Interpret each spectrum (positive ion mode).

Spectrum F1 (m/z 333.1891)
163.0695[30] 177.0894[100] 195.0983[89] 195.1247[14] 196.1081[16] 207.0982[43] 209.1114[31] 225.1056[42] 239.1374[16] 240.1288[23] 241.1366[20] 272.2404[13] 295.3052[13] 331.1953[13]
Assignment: No confident formula. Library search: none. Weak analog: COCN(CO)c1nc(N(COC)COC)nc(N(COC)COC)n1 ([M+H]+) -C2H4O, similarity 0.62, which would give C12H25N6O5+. It comes off at 3.4 min.

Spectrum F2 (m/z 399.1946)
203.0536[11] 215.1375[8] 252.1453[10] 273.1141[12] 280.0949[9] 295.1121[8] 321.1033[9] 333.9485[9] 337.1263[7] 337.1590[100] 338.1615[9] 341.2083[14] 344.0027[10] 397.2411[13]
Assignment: [M+Na]+ of C14H28N6O6, probably COCN(CO)c1nc(N(COC)COC)nc(N(COC)COC)n1. Likely class: Organonitrogen compounds. This ion alone may not settle the call. It comes off at 3.9 min.

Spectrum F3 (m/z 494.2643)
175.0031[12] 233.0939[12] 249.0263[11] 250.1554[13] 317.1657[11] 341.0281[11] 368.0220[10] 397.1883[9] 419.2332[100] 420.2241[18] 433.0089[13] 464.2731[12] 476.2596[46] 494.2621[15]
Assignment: Mass differences fit C2H5NO2 to 419.2332. Likely formula C28H35N3O5 ([M+H]+, ion C28H36N3O5+). It comes off at 4.0 min.
Structure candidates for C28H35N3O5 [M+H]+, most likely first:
- Paraherquamide, CN1C(=O)C23CC4C1(CN2CCC3(C)O)CC1(C(O)=Nc2c1ccc1c2OC=CC(C)(C)O1)C4(C)C (0.21)
- not listed (0.79)

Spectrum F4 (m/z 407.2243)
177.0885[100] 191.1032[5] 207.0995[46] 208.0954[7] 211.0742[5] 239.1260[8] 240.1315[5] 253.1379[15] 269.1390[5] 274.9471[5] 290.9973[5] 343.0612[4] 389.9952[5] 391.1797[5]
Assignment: No confident formula. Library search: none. It comes off at 4.1 min.

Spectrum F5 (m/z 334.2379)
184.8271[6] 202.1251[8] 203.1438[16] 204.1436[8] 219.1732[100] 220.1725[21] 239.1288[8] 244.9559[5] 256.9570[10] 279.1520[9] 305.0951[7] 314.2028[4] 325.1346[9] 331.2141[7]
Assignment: Ion formula probably C20H32NO3+. This scan alone may not settle the call. It comes off at 4.6 min.

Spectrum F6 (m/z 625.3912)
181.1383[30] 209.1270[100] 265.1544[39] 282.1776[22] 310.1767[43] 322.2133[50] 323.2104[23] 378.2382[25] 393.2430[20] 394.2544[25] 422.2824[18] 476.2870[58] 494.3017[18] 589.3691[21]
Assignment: Mass differences fit 2 H2O to 589.3691. No confident formula. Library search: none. It comes off at 4.6 min.

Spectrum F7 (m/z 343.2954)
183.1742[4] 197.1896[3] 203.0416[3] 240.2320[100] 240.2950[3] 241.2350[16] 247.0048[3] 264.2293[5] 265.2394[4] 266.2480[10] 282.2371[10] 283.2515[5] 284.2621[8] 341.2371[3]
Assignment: Ion formula probably C19H39N2O3+. This scan alone may not settle the call. It comes off at 5.2 min.

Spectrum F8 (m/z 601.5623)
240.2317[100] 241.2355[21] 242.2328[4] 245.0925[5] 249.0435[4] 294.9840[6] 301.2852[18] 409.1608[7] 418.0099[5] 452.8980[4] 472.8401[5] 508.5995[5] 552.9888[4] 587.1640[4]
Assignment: Ion formula probably C34H73N4O4+. This scan alone may not settle the call. It comes off at 5.4 min.
Structure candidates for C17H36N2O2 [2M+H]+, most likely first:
- lauramidopropyl dimethylamine oxide, CCCCCCCCCCCC(=O)NCCC[N+](C)(C)[O-] (0.30)
- not listed (0.70)

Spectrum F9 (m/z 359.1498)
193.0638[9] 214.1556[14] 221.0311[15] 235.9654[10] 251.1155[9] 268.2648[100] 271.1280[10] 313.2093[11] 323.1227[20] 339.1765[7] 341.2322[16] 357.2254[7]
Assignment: Ion formula probably C20H23O6+. This ion alone may not settle the call. Much of the strong signal is not assigned to this ion. It comes off at 6.1 min.

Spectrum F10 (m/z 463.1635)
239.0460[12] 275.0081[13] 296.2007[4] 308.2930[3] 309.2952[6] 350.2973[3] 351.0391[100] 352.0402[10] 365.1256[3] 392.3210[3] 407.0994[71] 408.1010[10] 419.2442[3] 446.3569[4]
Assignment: Mass differences fit C4H8 to 407.0994. No confident formula. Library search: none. It comes off at 6.1 min.

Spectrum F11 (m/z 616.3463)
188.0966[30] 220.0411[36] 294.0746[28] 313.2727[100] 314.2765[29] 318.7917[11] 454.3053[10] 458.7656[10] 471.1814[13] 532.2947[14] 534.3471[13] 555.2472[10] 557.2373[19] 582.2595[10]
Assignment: Ion formula probably C27H55NO12P+. It comes off at 6.3 min.

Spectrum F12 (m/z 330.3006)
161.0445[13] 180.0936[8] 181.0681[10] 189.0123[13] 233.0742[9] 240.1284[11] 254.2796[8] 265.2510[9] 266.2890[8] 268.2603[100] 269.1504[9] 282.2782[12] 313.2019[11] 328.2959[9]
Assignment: Ion formula probably C19H40NO3+. Much of the strong signal is not assigned to this ion. It comes off at 6.4 min.

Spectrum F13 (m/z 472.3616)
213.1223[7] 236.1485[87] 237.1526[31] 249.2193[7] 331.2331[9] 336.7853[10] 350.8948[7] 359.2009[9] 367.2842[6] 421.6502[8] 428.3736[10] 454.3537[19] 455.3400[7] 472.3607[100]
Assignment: Ion formula probably C26H50NO6+. It comes off at 6.5 min.

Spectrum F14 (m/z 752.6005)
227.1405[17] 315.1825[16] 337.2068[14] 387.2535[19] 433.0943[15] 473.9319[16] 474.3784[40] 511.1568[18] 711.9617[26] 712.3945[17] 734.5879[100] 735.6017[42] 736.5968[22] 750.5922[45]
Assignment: Mass differences fit H2O to 734.5879. Ion formula probably C44H82NO8+. This scan alone may not settle the call. It comes off at 6.5 min.

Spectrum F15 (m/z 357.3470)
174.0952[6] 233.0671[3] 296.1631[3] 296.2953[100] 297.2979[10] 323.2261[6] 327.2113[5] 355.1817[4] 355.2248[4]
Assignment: Tentatively 3-(hexadecanoylamino)-N,N-dimethylpropan-1-amine oxide, CCCCCCCCCCCCCCCC(=O)NCCC[N+](C)(C)[O-] or a related isomer (C21H44N2O2, [M+H]+). This scan alone may not settle the call. It comes off at 6.7 min.
Structure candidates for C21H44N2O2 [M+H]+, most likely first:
- 3-(hexadecanoylamino)-N,N-dimethylpropan-1-amine oxide, CCCCCCCCCCCCCCCC(=O)NCCC[N+](C)(C)[O-] (0.56)
- not listed (0.44)

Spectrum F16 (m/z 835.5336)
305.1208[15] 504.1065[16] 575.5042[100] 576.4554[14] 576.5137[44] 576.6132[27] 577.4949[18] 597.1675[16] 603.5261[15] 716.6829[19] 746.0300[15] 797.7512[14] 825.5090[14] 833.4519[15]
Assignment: Tentatively the lipid PI 34:2 (C43H79O13P, [M+H]+). Much of the strong signal is not assigned to this ion. It comes off at 6.7 min.

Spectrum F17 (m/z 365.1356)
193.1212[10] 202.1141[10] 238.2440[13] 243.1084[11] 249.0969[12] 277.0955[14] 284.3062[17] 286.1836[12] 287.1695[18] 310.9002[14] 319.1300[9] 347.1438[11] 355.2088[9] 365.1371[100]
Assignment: Mass differences fit CH2O2 to 319.1300. No confident formula. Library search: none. It comes off at 6.8 min.

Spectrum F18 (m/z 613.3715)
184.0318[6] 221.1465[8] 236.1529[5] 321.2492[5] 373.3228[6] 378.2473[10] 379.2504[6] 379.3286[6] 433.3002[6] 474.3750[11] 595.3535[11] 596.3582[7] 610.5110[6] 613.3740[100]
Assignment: Ion formula probably C34H54NaO8+. This scan alone may not settle the call. It comes off at 7.6 min.

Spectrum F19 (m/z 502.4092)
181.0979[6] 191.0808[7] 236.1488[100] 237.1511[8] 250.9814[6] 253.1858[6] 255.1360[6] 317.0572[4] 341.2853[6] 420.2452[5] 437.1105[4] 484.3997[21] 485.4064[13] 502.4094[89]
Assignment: Mass differences fit H2O to 484.3997. Peaks explained: 484.3997 C28H54NO5+, 236.1488 C10H22NO5+. Likely formula C28H55NO6 ([M+H]+, ion C28H56NO6+). It comes off at 7.6 min.

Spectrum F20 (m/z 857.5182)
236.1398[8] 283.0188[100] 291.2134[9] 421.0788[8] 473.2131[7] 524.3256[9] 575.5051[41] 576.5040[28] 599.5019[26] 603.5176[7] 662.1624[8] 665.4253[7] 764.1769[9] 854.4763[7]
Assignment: Probably PI 34:2, C43H79O13P, as [M+Na]+. This scan alone may not settle the call. It comes off at 7.8 min.

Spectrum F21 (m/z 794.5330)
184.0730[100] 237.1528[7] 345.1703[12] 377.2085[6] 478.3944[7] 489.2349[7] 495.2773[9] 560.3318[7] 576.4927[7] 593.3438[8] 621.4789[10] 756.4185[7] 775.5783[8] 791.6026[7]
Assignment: Main product ions: 560.3318 C28H51NO8P+, 377.2085 C18H34O6P+, 345.1703 C20H25O5+, 184.0730 C5H15NO4P+. Tentatively the lipid PC 36:6;O (C44H76NO9P, [M+H]+). It comes off at 8.1 min.

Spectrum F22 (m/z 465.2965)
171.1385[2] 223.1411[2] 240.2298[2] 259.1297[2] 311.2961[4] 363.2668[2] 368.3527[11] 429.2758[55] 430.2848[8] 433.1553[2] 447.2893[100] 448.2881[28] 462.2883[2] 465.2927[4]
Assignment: Mass differences fit 2 H2O to 429.2758. The ion is C28H42NaO4+. This ion alone may not settle the call. It comes off at 8.2 min.

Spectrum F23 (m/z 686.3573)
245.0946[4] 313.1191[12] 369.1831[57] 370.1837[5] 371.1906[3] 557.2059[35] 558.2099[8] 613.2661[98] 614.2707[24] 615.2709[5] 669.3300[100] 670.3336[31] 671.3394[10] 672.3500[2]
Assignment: Mass differences fit NH3 to 669.3300. Likely formula C34H54O9P2 ([M+NH4]+, ion C34H58NO9P2+). This scan alone may not settle the call. It comes off at 8.2 min.

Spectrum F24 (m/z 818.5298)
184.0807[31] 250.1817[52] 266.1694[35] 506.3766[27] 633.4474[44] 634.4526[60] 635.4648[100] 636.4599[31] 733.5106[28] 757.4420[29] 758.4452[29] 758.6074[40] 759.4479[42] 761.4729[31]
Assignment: Ion formula probably C44H78NNaO9P+. It comes off at 8.5 min.

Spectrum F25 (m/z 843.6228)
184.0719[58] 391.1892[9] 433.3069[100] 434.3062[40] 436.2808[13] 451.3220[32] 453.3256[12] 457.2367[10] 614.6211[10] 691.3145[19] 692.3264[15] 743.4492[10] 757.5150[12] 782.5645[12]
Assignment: Ion formula probably C46H88N2O9P+. It comes off at 8.5 min.

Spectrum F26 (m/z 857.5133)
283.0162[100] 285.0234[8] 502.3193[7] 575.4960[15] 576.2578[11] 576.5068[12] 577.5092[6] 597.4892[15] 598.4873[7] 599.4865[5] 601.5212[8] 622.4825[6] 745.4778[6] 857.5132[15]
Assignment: Likely formula C43H79O13P ([M+Na]+, ion C43H79NaO13P+). Likely class: Glycerophospholipids. It comes off at 8.6 min.

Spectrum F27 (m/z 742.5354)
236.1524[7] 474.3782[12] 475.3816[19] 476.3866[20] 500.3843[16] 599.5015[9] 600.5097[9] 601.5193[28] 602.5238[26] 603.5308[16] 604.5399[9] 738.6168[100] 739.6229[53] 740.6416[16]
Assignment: Fragments: 602.5238 C35H73NO4P+, 601.5193 C39H69O4+, 476.3866 C26H55NO4P+. The ion is C41H77NO8P+. Much of the strong signal is not assigned to this ion. It comes off at 8.7 min.

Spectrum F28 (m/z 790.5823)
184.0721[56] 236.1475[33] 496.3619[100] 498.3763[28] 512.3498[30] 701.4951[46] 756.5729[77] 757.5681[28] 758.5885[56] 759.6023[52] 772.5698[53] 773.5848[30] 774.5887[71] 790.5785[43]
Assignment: Mass differences fit H2O to 772.5698. No confident formula. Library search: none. It comes off at 8.9 min.

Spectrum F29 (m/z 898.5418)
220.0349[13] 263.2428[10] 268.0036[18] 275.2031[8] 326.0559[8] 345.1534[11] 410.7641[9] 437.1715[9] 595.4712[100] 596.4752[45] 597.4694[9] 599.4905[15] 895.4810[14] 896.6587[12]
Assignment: Ion formula probably C45H82NNaO13P+. This ion alone may not settle the call. It comes off at 9.0 min.

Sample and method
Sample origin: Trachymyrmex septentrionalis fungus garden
Instrument: maXis
Extract: dichloromethane/methanol
Material: fungus garden
Method: C18 reversed phase, ESI, maXis Q-TOF
Dataset: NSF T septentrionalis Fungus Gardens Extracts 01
